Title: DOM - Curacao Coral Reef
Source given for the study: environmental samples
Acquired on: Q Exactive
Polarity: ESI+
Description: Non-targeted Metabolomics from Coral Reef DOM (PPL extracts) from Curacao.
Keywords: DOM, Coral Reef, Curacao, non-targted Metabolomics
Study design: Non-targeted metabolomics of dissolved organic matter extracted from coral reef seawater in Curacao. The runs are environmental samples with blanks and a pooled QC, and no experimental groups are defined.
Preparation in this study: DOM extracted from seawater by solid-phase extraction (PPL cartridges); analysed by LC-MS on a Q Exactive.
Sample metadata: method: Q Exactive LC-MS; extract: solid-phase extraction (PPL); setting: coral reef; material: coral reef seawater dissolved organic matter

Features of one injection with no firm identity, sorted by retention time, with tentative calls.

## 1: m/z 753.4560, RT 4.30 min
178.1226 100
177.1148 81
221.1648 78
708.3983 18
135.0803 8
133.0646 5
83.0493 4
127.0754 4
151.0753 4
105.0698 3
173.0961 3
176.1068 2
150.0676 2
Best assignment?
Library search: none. Formula: undetermined. Mass differences fit C2H7N to 708.3983. By mass alone: 135.0803 C9H11O+.

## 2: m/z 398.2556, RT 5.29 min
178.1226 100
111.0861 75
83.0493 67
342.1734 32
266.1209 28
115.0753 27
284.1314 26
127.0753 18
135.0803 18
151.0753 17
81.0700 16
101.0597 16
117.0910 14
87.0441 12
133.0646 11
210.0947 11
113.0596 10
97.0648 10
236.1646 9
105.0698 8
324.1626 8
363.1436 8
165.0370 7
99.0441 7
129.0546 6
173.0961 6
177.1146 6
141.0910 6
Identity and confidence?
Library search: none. Formula: undetermined. By mass alone: 141.0910 C8H13O2+, 135.0803 C9H11O+, 129.0546 C6H9O3+, 127.0753 C7H11O2+, 117.0910 C6H13O2+, 115.0753 C6H11O2+, 113.0596 C6H9O2+, 105.0698 C8H9+, 101.0597 C5H9O2+, 99.0441 C5H7O2+, 97.0648 C6H9O+, 87.0441 C4H7O2+, 83.0493 C5H7O+, 81.0700 C6H9+.

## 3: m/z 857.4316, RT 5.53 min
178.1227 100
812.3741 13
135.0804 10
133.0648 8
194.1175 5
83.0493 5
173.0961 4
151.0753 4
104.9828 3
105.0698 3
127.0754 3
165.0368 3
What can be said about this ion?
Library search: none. Formula: undetermined. Mass differences fit C2H7N to 812.3741. By mass alone: 135.0804 C9H11O+.

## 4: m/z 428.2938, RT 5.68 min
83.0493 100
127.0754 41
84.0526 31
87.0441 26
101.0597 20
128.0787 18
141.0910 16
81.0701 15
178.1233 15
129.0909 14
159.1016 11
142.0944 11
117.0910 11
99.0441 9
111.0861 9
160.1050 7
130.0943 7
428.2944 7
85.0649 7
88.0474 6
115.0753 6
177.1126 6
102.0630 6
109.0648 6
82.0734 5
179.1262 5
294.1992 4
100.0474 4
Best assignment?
C20H43O9+; most likely C20H42O9 as [M+H]+. No structure assigned. What was isolated is the M+1 isotope of that ion.

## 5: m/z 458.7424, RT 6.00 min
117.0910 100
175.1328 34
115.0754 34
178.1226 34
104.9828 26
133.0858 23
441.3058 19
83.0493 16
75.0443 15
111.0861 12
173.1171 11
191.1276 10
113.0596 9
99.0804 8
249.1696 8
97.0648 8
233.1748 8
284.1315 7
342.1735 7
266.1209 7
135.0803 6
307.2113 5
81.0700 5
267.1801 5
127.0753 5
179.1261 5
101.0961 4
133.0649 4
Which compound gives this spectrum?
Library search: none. Formula: undetermined. By mass alone: 173.1171 C9H17O3+, 135.0803 C9H11O+, 133.0858 C6H13O3+, 117.0910 C6H13O2+, 115.0754 C6H11O2+, 113.0596 C6H9O2+, 99.0804 C6H11O+, 97.0648 C6H9O+, 83.0493 C5H7O+, 81.0700 C6H9+, 75.0443 C3H7O2+. Often a marker: 133.0858 (polyethylene glycol unit); isomers are possible.

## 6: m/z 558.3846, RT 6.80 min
83.0493 100 C5H7O+
127.0753 69 C7H11O2+
115.0754 32 C6H11O2+
141.0909 26 C8H13O2+
81.0701 23 C6H9+
87.0441 20 C4H7O2+
129.0909 13 C7H13O2+
101.0598 11 C5H9O2+
99.0441 11 C5H7O2+
109.0648 11 C7H9O+
97.0648 9 C6H9O+
541.3586 9 C26H53O11+ (loss of NH3)
117.0910 8 C6H13O2+
159.1017 8 C8H15O3+
85.0649 7 C5H9O+
113.0597 6 C6H9O2+
111.0804 5 C7H11O+
185.1172 5 C10H17O3+
75.0443 5 C3H7O2+
217.1435 5 C11H21O4+
85.0285 5 C4H5O2+
133.0859 4 C6H13O3+
215.1280 4 C11H19O4+
79.0544 4
125.0597 3
275.1853 3
143.0704 3
201.1120 3
Annotation?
C26H56NO11+; most likely C26H52O11 as [M+NH4]+. No structure assigned. This scan alone may not settle the call.

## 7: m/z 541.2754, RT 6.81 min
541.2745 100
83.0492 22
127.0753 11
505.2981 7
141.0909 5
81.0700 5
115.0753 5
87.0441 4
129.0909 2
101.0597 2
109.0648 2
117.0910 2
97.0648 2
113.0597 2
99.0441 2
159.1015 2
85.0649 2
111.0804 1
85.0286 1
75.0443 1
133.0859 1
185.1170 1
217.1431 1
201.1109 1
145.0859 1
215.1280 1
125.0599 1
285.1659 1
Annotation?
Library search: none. Formula: undetermined. Mass differences fit HCl to 505.2981. By mass alone: 159.1015 C8H15O3+, 141.0909 C8H13O2+, 129.0909 C7H13O2+, 127.0753 C7H11O2+, 117.0910 C6H13O2+, 115.0753 C6H11O2+, 113.0597 C6H9O2+, 111.0804 C7H11O+, 109.0648 C7H9O+, 101.0597 C5H9O2+, 99.0441 C5H7O2+, 97.0648 C6H9O+, 87.0441 C4H7O2+, 85.0649 C5H9O+, 83.0492 C5H7O+, 81.0700 C6H9+.

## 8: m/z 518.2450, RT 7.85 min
99.0441 100 C5H7O2+
83.0493 85 C5H7O+
104.9827 75 C2HO5+
483.2078 65 C20H35O13+ (loss of H2O + NH3)
189.1121 38 C9H17O4+
127.0753 38 C7H11O2+
101.0597 34 C5H9O2+
85.0649 24 C5H9O+
247.1541 21 C12H23O5+
87.0441 15 C4H7O2+
323.2068 13 C15H31O7+ (loss of C5H9NO7)
141.0909 12 C8H13O2+
179.0196 11
81.0701 11 C6H9+
157.0860 10 C8H13O3+
245.1380 10 C12H21O5+
161.0089 9 C5H5O6+
115.0752 9 C6H11O2+
501.2180 9 C20H37O14+ (loss of NH3)
192.1385 8 C12H18NO+
237.0613 7 C8H13O8+
159.1012 6 C8H15O3+
187.0971 6 C9H15O4+
129.0913 6 C7H13O2+
89.0056 6
117.0911 5 C6H13O2+
131.0703 5 C6H11O3+
111.0808 5 C7H11O+
Best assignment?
Ion formula probably C20H40NO14+.
Candidates for C20H36O14 [M+NH4]+, with the chance of each: COC1OC(CO)C(OC2OC(C)C(OC3OC(CO)C(C)C(O)C3O)C(O)C2O)C(O)C1O, p=0.09 | CC1OC(CO)C(O)C(O)C1OC1OC(CO)C(OC2OC(CO)C(O)C(O)C2O)C(O)C1C, p=0.08 | CC1OC(CO)C(OC2OC(CO)C(OC3OC(CO)C(C)C(O)C3O)C(O)C2O)C(O)C1O, p=0.08 | Galactoarabinan, COC1C(O)COC(OCC2OC(OC3C(O)C(C)OC(CO)C3O)C(O)C(OC)C2O)C1O, p=0.06 | CC1OC(CO)C(OC2OC(CO)C(OC3OC(CO)C(O)C(C)C3O)C(O)C2O)C(O)C1O, p=0.04 | none of these, p=0.65

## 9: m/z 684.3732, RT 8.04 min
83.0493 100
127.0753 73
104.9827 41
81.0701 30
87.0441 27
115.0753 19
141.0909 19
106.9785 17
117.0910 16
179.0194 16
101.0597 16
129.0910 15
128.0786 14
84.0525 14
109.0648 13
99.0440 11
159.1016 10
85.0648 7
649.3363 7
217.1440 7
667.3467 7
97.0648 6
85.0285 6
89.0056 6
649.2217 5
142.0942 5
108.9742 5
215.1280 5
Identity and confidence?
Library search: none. Ranked ion formulas (unconfirmed): C36H55NNaO10+ 0.15. By mass alone: 159.1016 C8H15O3+, 141.0909 C8H13O2+, 129.0910 C7H13O2+, 127.0753 C7H11O2+, 117.0910 C6H13O2+, 115.0753 C6H11O2+, 109.0648 C7H9O+, 101.0597 C5H9O2+, 99.0440 C5H7O2+, 97.0648 C6H9O+, 87.0441 C4H7O2+, 85.0648 C5H9O+, 85.0285 C4H5O2+, 83.0493 C5H7O+, 81.0701 C6H9+.

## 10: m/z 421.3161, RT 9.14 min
133.0859 100 C6H13O3+
75.0443 98 C3H7O2+
155.1430 83 C10H19O+
95.0855 83 C7H11+
117.0910 77 C6H13O2+
81.0700 75 C6H9+
115.0753 55 C6H11O2+
267.1802 36 C12H27O6+ (loss of C10H18O)
137.1324 31 C10H17+
191.1277 23 C9H19O4+
97.0648 22 C6H9O+
173.1173 20 C9H17O3+
99.0804 20 C6H11O+
113.0596 16 C6H9O2+
249.1699 13 C12H25O5+ (loss of C10H20O2)
175.1327 10 C9H19O3+
97.1011 7 C7H13+
91.0388 6 C3H7O3+
101.0961 6 C6H13O+
83.0856 5 C6H11+
85.0647 5 C5H9O+
87.0440 5 C4H7O2+
79.0542 4 C6H7+
131.0705 4
107.0854 4
83.0492 4
157.1222 4
125.0960 3
Identity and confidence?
Ion formula probably C22H45O7+.
Candidates for C22H44O7 [M+H]+, with the chance of each: CCCCCCCCC=COOCCOCCOCCOCCOCCOCC, p=0.18 | 2-hydroxyethyl 11,13-dihydroxy-10,14-dimethoxyoctadecanoate, CCCCC(OC)C(O)CC(O)C(CCCCCCCCC(=O)OCCO)OC, p=0.07 | 2-hydroxyethyl 9,12-dihydroxy-10,13-dimethoxyoctadecanoate, CCCCCC(OC)C(O)CC(OC)C(O)CCCCCCCC(=O)OCCO, p=0.04 | none of these, p=0.71

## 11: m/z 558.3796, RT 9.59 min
102.0913 100 C5H12NO+
173.0961 36 C12H13O+
84.0809 29 C5H10N+
95.0855 19 C7H11+
386.2321 16 C23H32NO4+ (loss of C10H20O2)
161.0960 14 C11H13O+
135.0804 14 C9H11O+
191.1066 14 C12H15O2+
356.2224 10 C22H30NO3+
159.1016 7 C8H15O3+
83.0493 6 C5H7O+
117.0910 6 C6H13O2+
540.3268 6
141.0910 6 C8H13O2+
81.0699 5 C6H9+
209.1172 4 C12H17O3+
127.0753 4
147.0803 4
115.0754 4
104.9827 4
293.1531 4
133.0650 3
97.0648 3
145.0648 3
175.1116 3
87.0444 2
119.0857 2
218.1534 2
Identity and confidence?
Ion formula probably C33H52NO6+.
Candidates for C33H48O6 [M+NH4]+, with the chance of each: Leptomycin, CCC(C=CC1OC(=O)C=CC1C)=CC(C)CC=CC(C)=CC(C)C(=O)C(C)C(O)C(C)CC(C)=CC(=O)O, p=0.17 | none of these, p=0.83

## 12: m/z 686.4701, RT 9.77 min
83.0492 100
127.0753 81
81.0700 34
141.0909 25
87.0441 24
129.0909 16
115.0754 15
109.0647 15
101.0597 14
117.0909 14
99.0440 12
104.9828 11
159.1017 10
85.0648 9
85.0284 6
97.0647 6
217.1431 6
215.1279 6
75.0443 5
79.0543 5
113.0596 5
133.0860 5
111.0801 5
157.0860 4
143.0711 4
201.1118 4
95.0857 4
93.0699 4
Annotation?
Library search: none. Formula: undetermined. By mass alone: 159.1017 C8H15O3+, 141.0909 C8H13O2+, 129.0909 C7H13O2+, 127.0753 C7H11O2+, 117.0909 C6H13O2+, 115.0754 C6H11O2+, 113.0596 C6H9O2+, 109.0647 C7H9O+, 101.0597 C5H9O2+, 99.0440 C5H7O2+, 97.0647 C6H9O+, 87.0441 C4H7O2+, 85.0648 C5H9O+, 85.0284 C4H5O2+, 83.0492 C5H7O+, 81.0700 C6H9+, 79.0543 C6H7+, 75.0443 C3H7O2+.

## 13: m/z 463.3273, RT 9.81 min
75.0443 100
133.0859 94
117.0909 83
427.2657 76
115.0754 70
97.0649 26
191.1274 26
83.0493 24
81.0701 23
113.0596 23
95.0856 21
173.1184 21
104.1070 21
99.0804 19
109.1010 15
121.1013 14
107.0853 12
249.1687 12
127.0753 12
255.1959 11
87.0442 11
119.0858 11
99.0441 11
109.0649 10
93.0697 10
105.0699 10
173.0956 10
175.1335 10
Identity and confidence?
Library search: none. Formula: undetermined. By mass alone: 133.0859 C6H13O3+, 127.0753 C7H11O2+, 121.1013 C9H13+, 119.0858 C9H11+, 117.0909 C6H13O2+, 115.0754 C6H11O2+, 113.0596 C6H9O2+, 109.1010 C8H13+, 109.0649 C7H9O+, 107.0853 C8H11+, 105.0699 C8H9+, 104.1070 C5H14NO+, 99.0804 C6H11O+, 99.0441 C5H7O2+, 97.0649 C6H9O+, 95.0856 C7H11+, 93.0697 C7H9+, 87.0442 C4H7O2+, 83.0493 C5H7O+, 81.0701 C6H9+, 75.0443 C3H7O2+. Often a marker: 133.0859 (polyethylene glycol unit), 104.1070 (choline); isomers are possible.

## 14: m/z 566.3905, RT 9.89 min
115.0754 100 C6H11O2+
117.0910 78 C6H13O2+
133.0858 78 C6H13O3+
135.0803 60 C9H11O+
75.0443 60 C3H7O2+
209.1172 50 C12H17O3+
83.0492 48 C5H7O+
191.1278 35 C9H19O4+
99.0805 33 C6H11O+
127.0754 32 C7H11O2+
113.0595 32 C6H9O2+
249.1689 31 C12H25O5+
173.1174 31 C9H17O3+
97.0647 31 C6H9O+
175.1331 28 C9H19O3+
81.0701 28 C6H9+
173.0961 28 C12H13O+
107.0856 23 C8H11+
155.0856 21 C12H11+
95.0856 19 C7H11+
415.2683 18
87.0442 18 C4H7O2+
101.0598 17 C5H9O2+
104.9827 17 C2HO5+
111.0440 17 C6H7O2+
101.0960 16 C6H13O+
93.0698 16 C7H9+
119.0489 16 C8H7O+
Which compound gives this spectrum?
Ion formula probably C28H56NO10+.
Candidates for C28H52O10 [M+NH4]+, with the chance of each: C1CCC2OCCOCCOCCOCCOC3CCCCC3OCCOCCOCCOCCOC2C1, p=0.13 | none of these, p=0.87

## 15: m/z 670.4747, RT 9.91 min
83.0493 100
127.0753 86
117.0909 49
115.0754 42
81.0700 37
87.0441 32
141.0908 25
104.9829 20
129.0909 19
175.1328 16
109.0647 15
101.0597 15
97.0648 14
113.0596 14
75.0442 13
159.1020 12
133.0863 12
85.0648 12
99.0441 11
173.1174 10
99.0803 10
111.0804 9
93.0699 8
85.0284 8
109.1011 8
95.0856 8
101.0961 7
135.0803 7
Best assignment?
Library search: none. Ranked ion formulas (unconfirmed): C33H68NO12+ 0.52. The first would be C33H64O12 as [M+NH4]+. Under C33H68NO12+: assigned ions: 175.1328 C9H19O3+, 173.1174 C9H17O3+, 159.1020 C8H15O3+, 141.0908 C8H13O2+, 135.0803 C9H11O+, 133.0863 C6H13O3+, 129.0909 C7H13O2+, 127.0753 C7H11O2+, 117.0909 C6H13O2+, 115.0754 C6H11O2+, 113.0596 C6H9O2+, 111.0804 C7H11O+, 109.1011 C8H13+, 109.0647 C7H9O+, 101.0961 C6H13O+, 101.0597 C5H9O2+, 99.0803 C6H11O+, 99.0441 C5H7O2+, 97.0648 C6H9O+, 95.0856 C7H11+, 93.0699 C7H9+, 87.0441 C4H7O2+, 85.0648 C5H9O+, 85.0284 C4H5O2+, 83.0493 C5H7O+, 81.0700 C6H9+, 75.0442 C3H7O2+.
